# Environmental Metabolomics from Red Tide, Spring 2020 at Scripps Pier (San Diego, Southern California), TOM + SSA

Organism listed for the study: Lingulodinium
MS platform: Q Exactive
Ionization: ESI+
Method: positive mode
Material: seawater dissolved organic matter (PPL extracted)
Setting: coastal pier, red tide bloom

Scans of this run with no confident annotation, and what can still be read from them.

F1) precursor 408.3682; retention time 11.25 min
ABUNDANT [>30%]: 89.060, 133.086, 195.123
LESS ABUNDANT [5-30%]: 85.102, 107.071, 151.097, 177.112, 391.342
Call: [M+NH4]+ of C22H46O5; a weak lead is 2-[2-[2-(2-tetradecoxyethoxy)ethoxy]ethoxy]ethanol, CCCCCCCCCCCCCCOCCOCCOCCOCCO or something close to it. Likely class: Organooxygen compounds.
Assigned peaks: m/z 391.342 C22H47O5+ (NH3 lost); m/z 195.123 C8H19O5+; m/z 151.097 C6H15O4+; m/z 107.071 C4H11O3+; m/z 85.102 C6H13+
Chance of each structure for C22H46O5 [M+NH4]+: 2-[2-[2-(2-tetradecoxyethoxy)ethoxy]ethoxy]ethanol, CCCCCCCCCCCCCCOCCOCCOCCOCCO (0.68); something else (0.32)

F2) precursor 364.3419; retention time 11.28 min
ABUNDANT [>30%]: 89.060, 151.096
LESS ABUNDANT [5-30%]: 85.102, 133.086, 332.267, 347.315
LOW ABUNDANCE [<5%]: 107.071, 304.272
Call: [M+NH4]+ of C20H42O4; a weak lead is 2-[2-(2-tetradecoxyethoxy)ethoxy]ethanol, CCCCCCCCCCCCCCOCCOCCOCCO or something close to it. Likely class: Organooxygen compounds.
Assigned peaks: m/z 151.096 C6H15O4+; m/z 107.071 C4H11O3+; m/z 85.102 C6H13+
Chance of each structure for C20H42O4 [M+NH4]+: 2-[2-(2-tetradecoxyethoxy)ethoxy]ethanol, CCCCCCCCCCCCCCOCCOCCOCCO (0.59); something else (0.41)

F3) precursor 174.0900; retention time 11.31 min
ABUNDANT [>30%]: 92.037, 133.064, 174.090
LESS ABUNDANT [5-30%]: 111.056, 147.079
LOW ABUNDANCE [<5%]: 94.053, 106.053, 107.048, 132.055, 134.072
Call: Precursor loses HCN to 147.079. By mass alone: 134.072 C7H8N3+, 132.055 C7H6N3+.

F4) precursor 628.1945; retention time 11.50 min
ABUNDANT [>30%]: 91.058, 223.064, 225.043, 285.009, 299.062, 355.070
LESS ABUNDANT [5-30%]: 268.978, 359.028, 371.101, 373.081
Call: Likely siloxane background ion.

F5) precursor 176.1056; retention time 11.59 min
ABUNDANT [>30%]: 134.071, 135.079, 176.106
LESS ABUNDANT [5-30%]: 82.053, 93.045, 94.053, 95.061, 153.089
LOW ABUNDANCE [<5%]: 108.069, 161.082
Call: By mass alone: 134.071 C7H8N3+.

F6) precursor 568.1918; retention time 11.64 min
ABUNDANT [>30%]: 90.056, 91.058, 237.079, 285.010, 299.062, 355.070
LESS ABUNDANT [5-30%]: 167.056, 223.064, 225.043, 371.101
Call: By mass alone: 90.056 C3H8NO2+.

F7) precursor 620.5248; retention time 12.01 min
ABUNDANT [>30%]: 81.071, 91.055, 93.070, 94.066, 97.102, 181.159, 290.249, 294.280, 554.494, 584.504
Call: Tentatively the lipid Cer 38:4;O4 (C38H69NO5, [M+H]+).
Assigned peaks: m/z 584.504 C38H66NO3+ (2 H2O lost); m/z 554.494 C37H64NO2+ (CH6O3 lost); m/z 294.280 C19H36NO+; m/z 290.249 C19H32NO+; m/z 181.159 C12H21O+; m/z 97.102 C7H13+; m/z 94.066 C6H8N+; m/z 93.070 C7H9+; m/z 91.055 C7H7+; m/z 81.071 C6H9+

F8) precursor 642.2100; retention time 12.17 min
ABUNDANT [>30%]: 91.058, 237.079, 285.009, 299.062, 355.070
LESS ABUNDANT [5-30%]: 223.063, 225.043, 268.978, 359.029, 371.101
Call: Likely siloxane background ion.

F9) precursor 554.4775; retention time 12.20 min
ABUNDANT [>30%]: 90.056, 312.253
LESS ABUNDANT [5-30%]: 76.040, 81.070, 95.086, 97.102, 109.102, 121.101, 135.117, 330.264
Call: [M+H]+ of C33H63NO5; a weak lead is CC(C)CCCCCCCCCCCC(=O)OC(CCCCCCCCCCC(C)C)CC(=O)NCC(=O)O or something close to it. Likely class: Carboxylic acids and derivatives.
Assigned peaks: m/z 330.264 C18H36NO4+; m/z 312.253 C18H34NO3+; m/z 135.117 C10H15+; m/z 121.101 C9H13+; m/z 109.102 C8H13+; m/z 97.102 C7H13+; m/z 95.086 C7H11+; m/z 90.056 C3H8NO2+; m/z 81.070 C6H9+; m/z 76.040 C2H6NO2+
Chance of each structure for C33H63NO5 [M+H]+: Topostin B-553, CCCCCCCCCCCCCC(CC(=O)NCC(=O)O)OC(=O)CCCCCCCCCCCC(C)C (0.10); CC(C)CCCCCCCCCCCC(=O)OC(CCCCCCCCCCC(C)C)CC(=O)NCC(=O)O (0.05); something else (0.85)

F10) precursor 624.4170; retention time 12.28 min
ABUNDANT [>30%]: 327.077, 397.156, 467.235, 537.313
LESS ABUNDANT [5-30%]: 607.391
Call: Ion C38H59NO4P+, likely [M+NH4]+ of C38H55O4P; structure open.
Assigned peaks: m/z 607.391 C38H56O4P+ (NH3 lost); m/z 537.313 C33H46O4P+ (C5H13N lost); m/z 467.235 C28H36O4P+ (C10H23N lost); m/z 397.156 C23H26O4P+
Chance of each structure for C38H55O4P [M+NH4]+: CCC(C)(C)c1ccc(OP(=O)(Oc2ccccc2)Oc2ccc(C(C)(C)CC)cc2C(C)(C)CC)c(C(C)(C)CC)c1 (in silico) (0.12); CCC(C)(C)c1ccc(OP(=O)(Oc2ccc(C(C)(C)CC)cc2)Oc2ccc(C(C)(C)CC)cc2C(C)(C)CC)cc1 (in silico) (0.03); something else (0.85)

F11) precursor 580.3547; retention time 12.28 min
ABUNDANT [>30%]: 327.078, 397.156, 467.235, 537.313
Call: Tentative formulas, best first: C35H51NO4P+, score 0.29.

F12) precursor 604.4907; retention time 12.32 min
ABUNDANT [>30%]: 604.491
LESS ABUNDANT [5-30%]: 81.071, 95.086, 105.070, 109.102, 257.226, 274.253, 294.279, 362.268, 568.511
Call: Ion C35H67NNaO5+, likely [M+Na]+ of C35H67NO5; structure open. Likely class: Carboxylic acids and derivatives. Another ion of the same compound would help confirm this.
Assigned peaks: m/z 604.491 precursor; m/z 362.268 C20H37NNaO3+; m/z 294.279 C19H36NO+; m/z 274.253 C19H32N+; m/z 257.226 C19H29+; m/z 109.102 C8H13+; m/z 105.070 C8H9+; m/z 95.086 C7H11+; m/z 81.071 C6H9+

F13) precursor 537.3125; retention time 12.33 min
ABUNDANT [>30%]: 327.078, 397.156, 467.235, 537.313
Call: Ion C33H46O4P+, likely [M+H]+ of C33H45O4P; structure open. Likely class: Organic phosphoric acids and derivatives.
Assigned peaks: m/z 537.313 precursor; m/z 467.235 C28H36O4P+ (C5H10 lost); m/z 397.156 C23H26O4P+ (C10H20 lost); m/z 327.078 C18H16O4P+
Chance of each structure for C33H45O4P [M+H]+: tris[4-(2-methylbutan-2-yl)phenyl] phosphate, CCC(C)(C)c1ccc(OP(=O)(Oc2ccc(C(C)(C)CC)cc2)Oc2ccc(C(C)(C)CC)cc2)cc1 (0.49); tris[2-(2-methylbutan-2-yl)phenyl] phosphate, CCC(C)(C)c1ccccc1OP(=O)(Oc1ccccc1C(C)(C)CC)Oc1ccccc1C(C)(C)CC (0.03); tris(4-pentan-3-ylphenyl) phosphate, CCC(CC)c1ccc(OP(=O)(Oc2ccc(C(CC)CC)cc2)Oc2ccc(C(CC)CC)cc2)cc1 (0.03); something else (0.45)

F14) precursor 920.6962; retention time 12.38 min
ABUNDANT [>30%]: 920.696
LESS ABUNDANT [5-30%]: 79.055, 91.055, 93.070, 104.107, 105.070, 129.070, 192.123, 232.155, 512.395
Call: By mass alone: 129.070 C10H9+, 105.070 C8H9+, 104.107 C5H14NO+, 93.070 C7H9+, 91.055 C7H7+, 79.055 C6H7+. Commonly read as 104.107 (choline), 91.055 (benzyl or tropylium), though other structures fit.

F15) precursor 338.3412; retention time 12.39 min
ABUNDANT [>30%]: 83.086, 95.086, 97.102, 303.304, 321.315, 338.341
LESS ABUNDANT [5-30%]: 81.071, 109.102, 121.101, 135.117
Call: Ion C22H44NO+, likely [M+H]+ of C22H43NO; structure open. Likely class: Fatty Acyls.
Assigned peaks: m/z 338.341 precursor; m/z 321.315 C22H41O+ (NH3 lost); m/z 303.304 C22H39+ (H2O + NH3 lost); m/z 135.117 C10H15+; m/z 121.101 C9H13+; m/z 109.102 C8H13+; m/z 97.102 C7H13+; m/z 95.086 C7H11+; m/z 83.086 C6H11+; m/z 81.071 C6H9+

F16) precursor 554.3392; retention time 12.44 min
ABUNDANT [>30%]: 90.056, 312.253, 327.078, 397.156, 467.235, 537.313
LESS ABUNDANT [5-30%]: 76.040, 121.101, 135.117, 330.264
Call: Ion formula probably C33H49NO4P+.
Assigned peaks: m/z 537.313 C33H46O4P+ (NH3 lost); m/z 467.235 C28H36O4P+ (C5H13N lost); m/z 397.156 C23H26O4P+ (C10H23N lost); m/z 327.078 C18H16O4P+; m/z 135.117 C10H15+; m/z 121.101 C9H13+
Chance of each structure for C33H45O4P [M+NH4]+: tris[4-(2-methylbutan-2-yl)phenyl] phosphate, CCC(C)(C)c1ccc(OP(=O)(Oc2ccc(C(C)(C)CC)cc2)Oc2ccc(C(C)(C)CC)cc2)cc1 (0.46); tris(4-pentylphenyl) phosphate, CCCCCc1ccc(OP(=O)(Oc2ccc(CCCCC)cc2)Oc2ccc(CCCCC)cc2)cc1 (0.05); something else (0.49)

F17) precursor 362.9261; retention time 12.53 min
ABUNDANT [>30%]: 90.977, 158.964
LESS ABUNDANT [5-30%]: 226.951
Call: Probably not a sample metabolite as such: salt cluster ion, C5H5O10Na6+.

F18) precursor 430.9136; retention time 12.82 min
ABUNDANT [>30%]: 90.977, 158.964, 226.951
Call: Probably not a sample metabolite as such: salt cluster ion, C6H6O12Na7+.

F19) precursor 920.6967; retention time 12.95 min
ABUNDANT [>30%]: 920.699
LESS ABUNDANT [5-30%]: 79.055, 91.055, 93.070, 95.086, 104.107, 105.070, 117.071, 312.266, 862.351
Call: By mass alone: 105.070 C8H9+, 104.107 C5H14NO+, 95.086 C7H11+, 93.070 C7H9+, 91.055 C7H7+. Commonly read as 104.107 (choline), 91.055 (benzyl or tropylium), though other structures fit.

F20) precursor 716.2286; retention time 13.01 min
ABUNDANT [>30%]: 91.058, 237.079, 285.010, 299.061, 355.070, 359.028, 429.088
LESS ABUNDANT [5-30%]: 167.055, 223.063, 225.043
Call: Likely siloxane background ion.

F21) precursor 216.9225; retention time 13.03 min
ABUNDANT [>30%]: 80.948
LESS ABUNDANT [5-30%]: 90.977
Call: Probably not a sample metabolite as such: salt cluster ion, C2O2ClF3Na3+.

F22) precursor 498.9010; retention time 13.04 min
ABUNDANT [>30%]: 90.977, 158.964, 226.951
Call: Probably not a sample metabolite as such: salt cluster ion, C7H3O10F6Na6+.

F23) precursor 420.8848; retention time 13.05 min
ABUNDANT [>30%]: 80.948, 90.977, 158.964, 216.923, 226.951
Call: Likely inorganic or metal-containing ion.

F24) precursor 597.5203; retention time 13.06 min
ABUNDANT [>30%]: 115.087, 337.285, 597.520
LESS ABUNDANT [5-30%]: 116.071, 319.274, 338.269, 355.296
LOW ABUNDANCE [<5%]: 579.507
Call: Ion C35H69N2O5+, likely [M+H]+ of C35H68N2O5; structure open. Likely class: Carboxylic acids and derivatives.
Assigned peaks: m/z 597.520 precursor; m/z 355.296 C20H39N2O3+; m/z 338.269 C20H36NO3+; m/z 337.285 C20H37N2O2+; m/z 319.274 C20H35N2O+; m/z 116.071 C5H10NO2+; m/z 115.087 C5H11N2O+
Chance of each structure for C35H68N2O5 [M+H]+: CCCCCCCCCCCCC(CC(=O)NC(CCCN)C(=O)O)OC(=O)CCCCCCCCCCCC(C)C (in silico) (0.07); CC(C)CCCCCCCCCCCC(=O)OC(CCCCCCCCCC(C)C)CC(=O)NC(CCCN)C(=O)O (in silico) (0.05); something else (0.88)

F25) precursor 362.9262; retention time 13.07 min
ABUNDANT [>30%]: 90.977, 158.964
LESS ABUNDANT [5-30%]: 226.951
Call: Likely inorganic or metal-containing ion.

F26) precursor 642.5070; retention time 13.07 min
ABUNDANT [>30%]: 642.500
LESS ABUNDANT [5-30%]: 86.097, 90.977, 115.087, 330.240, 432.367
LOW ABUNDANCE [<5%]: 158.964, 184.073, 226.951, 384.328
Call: By mass alone: 115.087 C5H11N2O+, 86.097 C5H12N+.

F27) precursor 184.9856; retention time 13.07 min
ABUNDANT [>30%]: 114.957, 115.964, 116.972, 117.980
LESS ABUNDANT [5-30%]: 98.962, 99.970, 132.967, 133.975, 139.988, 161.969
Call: Likely inorganic or metal-containing ion.

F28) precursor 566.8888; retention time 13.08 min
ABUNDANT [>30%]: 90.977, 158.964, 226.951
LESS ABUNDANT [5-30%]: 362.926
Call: Likely inorganic or metal-containing ion.

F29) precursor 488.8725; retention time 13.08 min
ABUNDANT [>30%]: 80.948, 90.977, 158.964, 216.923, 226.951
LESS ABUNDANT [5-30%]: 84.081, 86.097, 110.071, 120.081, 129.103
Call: Likely inorganic or metal-containing ion.

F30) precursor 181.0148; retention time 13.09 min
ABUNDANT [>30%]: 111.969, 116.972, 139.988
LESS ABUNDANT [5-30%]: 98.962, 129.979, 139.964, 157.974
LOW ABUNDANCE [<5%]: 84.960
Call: Likely inorganic or metal-containing ion.

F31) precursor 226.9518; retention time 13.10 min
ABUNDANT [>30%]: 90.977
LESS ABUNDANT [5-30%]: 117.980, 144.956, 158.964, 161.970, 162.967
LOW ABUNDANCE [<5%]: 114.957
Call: Likely inorganic or metal-containing ion.

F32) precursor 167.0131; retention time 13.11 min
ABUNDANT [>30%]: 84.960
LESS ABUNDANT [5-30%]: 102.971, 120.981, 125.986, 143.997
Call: Likely inorganic or metal-containing ion.

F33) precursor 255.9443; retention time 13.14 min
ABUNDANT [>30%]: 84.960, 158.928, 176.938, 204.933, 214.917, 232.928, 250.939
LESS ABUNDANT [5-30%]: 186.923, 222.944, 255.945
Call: Likely inorganic or metal-containing ion.

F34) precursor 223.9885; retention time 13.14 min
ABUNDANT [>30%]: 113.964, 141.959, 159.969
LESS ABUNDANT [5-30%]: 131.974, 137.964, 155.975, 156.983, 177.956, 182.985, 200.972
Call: Likely inorganic or metal-containing ion.
